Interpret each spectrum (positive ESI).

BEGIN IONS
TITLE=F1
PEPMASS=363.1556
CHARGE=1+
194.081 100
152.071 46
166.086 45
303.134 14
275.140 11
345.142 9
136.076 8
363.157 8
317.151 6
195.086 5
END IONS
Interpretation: Best ion formula, uncertain: C18H23N2O6+. Confidence 0.50. It comes off at 2.9 min.
Annotated peaks: 136.076: C8H10NO+; 152.071: C8H10NO2+; 166.086: C9H12NO2+; 194.081: C10H12NO3+; 275.140: C15H19N2O3+ loss of C3H4O3; 303.134: C16H19N2O4+ loss of C2H4O2; 317.151: C17H21N2O4+ loss of CH2O2; 363.157: C18H23N2O6+ (precursor)

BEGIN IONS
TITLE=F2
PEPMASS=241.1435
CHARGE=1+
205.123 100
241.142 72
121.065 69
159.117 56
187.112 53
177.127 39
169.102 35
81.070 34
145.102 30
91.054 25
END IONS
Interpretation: Precursor loses 2 H2O to 205.123, 3 H2O to 187.112, CH2O2 + H2O to 177.127. By mass alone: 121.065 C8H9O+, 91.054 C7H7+, 81.070 C6H9+. No formula scored well. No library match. It comes off at 3.0 min.

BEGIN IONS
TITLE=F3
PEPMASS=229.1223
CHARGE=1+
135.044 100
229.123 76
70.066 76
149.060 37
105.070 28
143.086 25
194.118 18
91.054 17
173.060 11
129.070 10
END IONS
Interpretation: Precursor loses C4H8 to 173.060. By mass alone: 143.086 C11H11+, 129.070 C10H9+, 105.070 C8H9+, 91.054 C7H7+, 70.066 C4H8N+. No formula scored well. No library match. It comes off at 3.0 min.

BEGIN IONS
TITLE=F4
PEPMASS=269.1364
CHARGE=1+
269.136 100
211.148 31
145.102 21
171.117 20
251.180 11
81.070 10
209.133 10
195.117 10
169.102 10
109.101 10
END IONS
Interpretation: Best ion formula, uncertain: C12H22NaO5+. Another ion of the same compound would help confirm this. It comes off at 3.0 min.

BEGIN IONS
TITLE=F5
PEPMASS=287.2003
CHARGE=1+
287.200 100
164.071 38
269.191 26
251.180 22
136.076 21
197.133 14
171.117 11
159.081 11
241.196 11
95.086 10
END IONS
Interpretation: Ion formula C19H27O2+; adduct and structure open. Confidence 1.00. It comes off at 2.9 min.
Annotated peaks: 95.086: C7H11+; 159.081: C11H11O+; 171.117: C13H15+; 197.133: C15H17+ loss of C4H10O2; 241.196: C18H25+ loss of CH2O2; 251.180: C19H23+ loss of 2 H2O; 269.191: C19H25O+ loss of H2O; 287.200: C19H27O2+ (precursor)
Candidates for C19H28O3 [M+H-H2O]+, with the chance of each: CC12CCC3C(=CC=C4CC(O)CC(O)C43C)C1CCC2O (0.06); 11-Ketoandrosterone, CC12CC(=O)C3C(CCC4CC(O)CCC43C)C1CCC2=O (0.04); CC12CCC3C(CC=C4C(O)CCCC43CO)C1CCC2=O (0.04); 3beta-Hydroxy-5alpha-androstane-7,17-dione, CC12CCC3C(C(=O)CC4CC(O)CCC43C)C1CCC2=O (0.04); something else (0.82)

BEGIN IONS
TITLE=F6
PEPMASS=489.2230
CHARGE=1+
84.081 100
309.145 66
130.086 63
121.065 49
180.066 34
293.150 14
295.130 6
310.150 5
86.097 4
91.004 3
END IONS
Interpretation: By mass alone: 121.065 C8H9O+, 84.081 C5H10N+. Formula candidates: C25H33N2O8+ (score 0.49, explains 93%). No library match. It comes off at 2.9 min.

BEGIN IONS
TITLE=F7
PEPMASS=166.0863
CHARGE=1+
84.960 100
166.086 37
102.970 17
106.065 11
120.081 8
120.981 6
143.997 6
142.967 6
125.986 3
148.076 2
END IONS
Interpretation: Ion formula C9H12NO2+; adduct and structure open. Some main peaks are unassigned, so the spectrum may be mixed. It comes off at 3.0 min.

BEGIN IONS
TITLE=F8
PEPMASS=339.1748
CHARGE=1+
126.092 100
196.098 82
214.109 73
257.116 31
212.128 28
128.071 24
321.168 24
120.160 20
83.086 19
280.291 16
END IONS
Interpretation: Formula candidates: C13H27N2O8+ (score 0.82, explains 73%). Top candidate: [M+H]+ of C13H26N2O8. If C13H27N2O8+: peaks explained: 321.168 C13H25N2O7+, 214.109 C10H16NO4+, 212.128 C11H18NO3+, 196.098 C10H14NO3+, 128.071 C6H10NO2+, 126.092 C7H12NO+, 83.086 C6H11+. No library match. It comes off at 3.0 min.

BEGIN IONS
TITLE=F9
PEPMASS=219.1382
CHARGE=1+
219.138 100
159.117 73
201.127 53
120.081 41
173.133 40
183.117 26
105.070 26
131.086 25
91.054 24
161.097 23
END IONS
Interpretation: Precursor loses H2O to 201.127, 2 H2O to 183.117, CH2O2 to 173.133, C2H4O2 to 159.117. By mass alone: 173.133 C13H17+, 159.117 C12H15+, 131.086 C10H11+, 105.070 C8H9+, 91.054 C7H7+. No formula scored well. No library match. It comes off at 3.0 min.

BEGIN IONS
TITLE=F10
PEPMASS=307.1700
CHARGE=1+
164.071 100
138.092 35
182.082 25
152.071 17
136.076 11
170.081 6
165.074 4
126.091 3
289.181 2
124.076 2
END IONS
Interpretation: No formula scored well. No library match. It comes off at 3.0 min.

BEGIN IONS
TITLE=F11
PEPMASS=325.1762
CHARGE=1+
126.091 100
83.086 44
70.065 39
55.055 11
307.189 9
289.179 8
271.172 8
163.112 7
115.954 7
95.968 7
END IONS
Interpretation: Best ion formula, uncertain: C16H25N2O5+. Another ion of the same compound would help confirm this. Confidence 0.55. It comes off at 2.9 min.
Annotated peaks: 55.055: C4H7+; 70.065: C4H8N+; 83.086: C6H11+; 126.091: C7H12NO+; 163.112: C11H15O+

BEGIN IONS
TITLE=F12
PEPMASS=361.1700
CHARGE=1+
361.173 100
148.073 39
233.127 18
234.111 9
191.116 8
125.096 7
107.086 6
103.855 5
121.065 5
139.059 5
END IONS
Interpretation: By mass alone: 125.096 C8H13O+, 121.065 C8H9O+, 107.086 C8H11+. No formula scored well. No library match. It comes off at 2.9 min.

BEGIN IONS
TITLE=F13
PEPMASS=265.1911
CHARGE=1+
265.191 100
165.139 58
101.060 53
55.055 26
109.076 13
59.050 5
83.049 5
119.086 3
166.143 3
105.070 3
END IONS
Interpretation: Best ion formula, uncertain: C15H25N2O2+. Confidence 0.63. It comes off at 3.0 min.
Annotated peaks: 55.055: C4H7+; 59.050: C3H7O+; 83.049: C5H7O+; 101.060: C5H9O2+; 105.070: C8H9+; 109.076: C6H9N2+; 119.086: C9H11+; 165.139: C10H17N2+; 265.191: C15H25N2O2+ (precursor)

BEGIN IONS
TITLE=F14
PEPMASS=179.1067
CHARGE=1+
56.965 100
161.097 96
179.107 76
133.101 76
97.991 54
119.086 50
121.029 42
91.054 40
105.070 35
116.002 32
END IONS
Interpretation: Ion formula C11H15O2+; adduct and structure open. Confidence 1.00. It comes off at 3.0 min.
Annotated peaks: 91.054: C7H7+ loss of C4H8O2; 105.070: C8H9+ loss of C3H6O2; 119.086: C9H11+ loss of C2H4O2; 121.029: C7H5O2+ loss of C4H10; 133.101: C10H13+ loss of CH2O2; 161.097: C11H13O+ loss of H2O; 179.107: C11H15O2+ (precursor)
Candidates, with the chance of each: Loliolide, CC1(C)CC(O)CC2(C)OC(=O)C=C12 as [M+H-H2O]+ (0.21); 4a,7-dimethyl-6,8a-dihydro-5H-chromen-2-one, CC1=CC2OC(=O)C=CC2(C)CC1 as [M+H]+ (0.04); 9,9-dimethyl-5-oxatricyclo[6.1.1.02,6]dec-2-en-4-one, CC1(C)C2CC3OC(=O)C=C3C1C2 as [M+H]+ (0.03); something else (0.72)

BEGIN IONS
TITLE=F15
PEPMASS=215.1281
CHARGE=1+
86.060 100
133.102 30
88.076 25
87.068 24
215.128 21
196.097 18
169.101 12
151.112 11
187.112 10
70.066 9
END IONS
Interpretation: Ion formula C11H19O4+; adduct and structure open. A better scan would help confirm this. Some main peaks are unassigned, so the spectrum may be mixed. It comes off at 2.9 min.

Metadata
Species: Rattus norvegicus
Instrument: Q Exactive
Preparation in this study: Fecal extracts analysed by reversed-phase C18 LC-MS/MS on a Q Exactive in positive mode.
Treatment: control diet
Material: feces
Setting: normal light-dark cycle
Title: ONR Primary - Rat - fecal
